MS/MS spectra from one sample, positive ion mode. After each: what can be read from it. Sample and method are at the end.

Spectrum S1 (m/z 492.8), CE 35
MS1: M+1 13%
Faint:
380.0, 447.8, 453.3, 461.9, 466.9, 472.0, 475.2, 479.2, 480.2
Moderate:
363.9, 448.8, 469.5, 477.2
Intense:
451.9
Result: Reads as inorganic or metal-containing ion. (p = 0.65). Retention 303 s.

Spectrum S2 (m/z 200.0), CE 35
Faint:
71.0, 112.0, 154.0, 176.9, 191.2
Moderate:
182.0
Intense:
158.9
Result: Reads as inorganic or metal-containing ion. (p = 0.65). Retention 307 s.

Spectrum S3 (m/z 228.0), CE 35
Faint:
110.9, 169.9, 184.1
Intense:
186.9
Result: Reads as inorganic or metal-containing ion. (p = 0.65). Retention 320 s.

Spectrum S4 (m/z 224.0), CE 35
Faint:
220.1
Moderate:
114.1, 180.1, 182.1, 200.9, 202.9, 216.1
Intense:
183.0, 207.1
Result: Reads as inorganic or metal-containing ion. A better scan would help confirm this. (p = 0.76). Retention 326 s.

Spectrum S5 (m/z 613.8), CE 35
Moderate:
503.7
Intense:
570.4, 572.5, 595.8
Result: Reads as inorganic or metal-containing ion. (p = 0.65). Retention 347 s.

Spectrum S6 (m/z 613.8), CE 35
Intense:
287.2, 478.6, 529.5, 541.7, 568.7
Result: Reads as inorganic or metal-containing ion. (p = 0.65). Retention 349 s.

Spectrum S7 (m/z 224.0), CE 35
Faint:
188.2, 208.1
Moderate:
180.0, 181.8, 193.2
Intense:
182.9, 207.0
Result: Reads as inorganic or metal-containing ion. A better scan would help confirm this. (p = 0.77). Retention 362 s.

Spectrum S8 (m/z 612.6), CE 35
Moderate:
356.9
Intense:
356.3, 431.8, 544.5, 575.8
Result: Reads as inorganic or metal-containing ion. (p = 0.65). Retention 362 s.

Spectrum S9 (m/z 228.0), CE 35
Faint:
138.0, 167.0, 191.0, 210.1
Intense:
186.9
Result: Reads as inorganic or metal-containing ion. (p = 0.65). Retention 370 s.

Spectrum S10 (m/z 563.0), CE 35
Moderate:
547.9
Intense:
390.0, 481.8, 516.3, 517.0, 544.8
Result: Reads as inorganic or metal-containing ion. (p = 0.65). Retention 389 s.

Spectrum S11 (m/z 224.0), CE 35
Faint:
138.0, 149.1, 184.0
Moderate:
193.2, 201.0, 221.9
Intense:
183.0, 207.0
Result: Reads as inorganic or metal-containing ion. A better scan would help confirm this. (p = 0.78). Retention 412 s.

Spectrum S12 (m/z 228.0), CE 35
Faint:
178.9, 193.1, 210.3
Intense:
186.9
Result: Reads as inorganic or metal-containing ion. (p = 0.65). Retention 430 s.

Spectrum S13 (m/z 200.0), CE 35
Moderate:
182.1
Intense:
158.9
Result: Reads as inorganic or metal-containing ion. A better scan would help confirm this. (p = 0.78). Retention 430 s.

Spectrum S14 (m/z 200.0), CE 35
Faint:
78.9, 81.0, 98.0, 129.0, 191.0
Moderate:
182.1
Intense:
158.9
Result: Reads as inorganic or metal-containing ion. (p = 0.65). Retention 455 s.

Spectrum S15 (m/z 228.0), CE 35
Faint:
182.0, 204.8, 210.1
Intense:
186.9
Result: Reads as inorganic or metal-containing ion. (p = 0.65). Retention 455 s.

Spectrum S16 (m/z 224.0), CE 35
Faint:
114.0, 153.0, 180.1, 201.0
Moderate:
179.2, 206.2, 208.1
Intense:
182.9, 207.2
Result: Reads as inorganic or metal-containing ion. A better scan would help confirm this. (p = 0.76). Retention 472 s.

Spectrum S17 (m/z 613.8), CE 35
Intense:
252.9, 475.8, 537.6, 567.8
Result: Reads as inorganic or metal-containing ion. (p = 0.65). Retention 475 s.

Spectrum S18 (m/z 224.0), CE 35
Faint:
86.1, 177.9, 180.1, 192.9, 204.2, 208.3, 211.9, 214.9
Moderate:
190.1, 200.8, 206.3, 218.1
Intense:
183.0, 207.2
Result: Reads as inorganic or metal-containing ion. A better scan would help confirm this. (p = 0.78). Retention 508 s.

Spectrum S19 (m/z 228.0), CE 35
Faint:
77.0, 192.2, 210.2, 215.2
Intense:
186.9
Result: Reads as inorganic or metal-containing ion. (p = 0.65). Retention 516 s.

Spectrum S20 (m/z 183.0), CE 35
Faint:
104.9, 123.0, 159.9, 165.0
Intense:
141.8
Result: Reads as inorganic or metal-containing ion. (p = 0.65). Retention 525 s.

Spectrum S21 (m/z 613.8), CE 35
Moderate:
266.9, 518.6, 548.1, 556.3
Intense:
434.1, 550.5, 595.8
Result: Reads as inorganic or metal-containing ion. (p = 0.65). Retention 527 s.

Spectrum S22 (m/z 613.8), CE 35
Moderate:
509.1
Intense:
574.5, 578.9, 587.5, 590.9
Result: Reads as inorganic or metal-containing ion. (p = 0.65). Retention 546 s.

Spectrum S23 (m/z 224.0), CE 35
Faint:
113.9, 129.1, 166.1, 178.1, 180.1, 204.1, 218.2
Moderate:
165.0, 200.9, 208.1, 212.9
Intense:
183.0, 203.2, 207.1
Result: Reads as inorganic or metal-containing ion. (p = 0.80). Retention 547 s.

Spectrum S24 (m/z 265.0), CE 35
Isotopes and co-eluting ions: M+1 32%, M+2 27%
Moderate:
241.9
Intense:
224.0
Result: Reads as inorganic or metal-containing ion. A better scan would help confirm this. (p = 0.78). Retention 552 s.

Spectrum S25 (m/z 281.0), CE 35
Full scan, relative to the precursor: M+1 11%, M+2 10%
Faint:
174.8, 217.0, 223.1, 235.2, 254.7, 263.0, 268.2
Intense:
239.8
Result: Reads as inorganic or metal-containing ion. (p = 0.65). Retention 559 s.

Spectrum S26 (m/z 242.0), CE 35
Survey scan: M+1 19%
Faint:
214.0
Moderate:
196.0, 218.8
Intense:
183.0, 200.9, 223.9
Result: Reads as inorganic or metal-containing ion. (p = 0.80). Retention 570 s.

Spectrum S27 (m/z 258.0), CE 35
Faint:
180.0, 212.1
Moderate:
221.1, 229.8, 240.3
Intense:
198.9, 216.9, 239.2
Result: Reads as inorganic or metal-containing ion. (p = 0.65). Retention 570 s.

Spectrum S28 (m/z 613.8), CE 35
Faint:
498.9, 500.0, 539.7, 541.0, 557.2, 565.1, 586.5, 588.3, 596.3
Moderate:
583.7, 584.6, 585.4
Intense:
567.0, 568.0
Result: Reads as inorganic or metal-containing ion. (p = 0.65). Retention 574 s.

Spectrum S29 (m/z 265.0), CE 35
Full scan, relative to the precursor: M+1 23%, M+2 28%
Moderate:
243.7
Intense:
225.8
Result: Reads as inorganic or metal-containing ion. A better scan would help confirm this. (p = 0.78). Retention 586 s.

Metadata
Listed for the study as a whole: food metagenome, blank sample
Acquired on: LTQ-FT (Thermo Fisher Scientific)
This injection: food: Liquid milk; organism: food metagenome
Project: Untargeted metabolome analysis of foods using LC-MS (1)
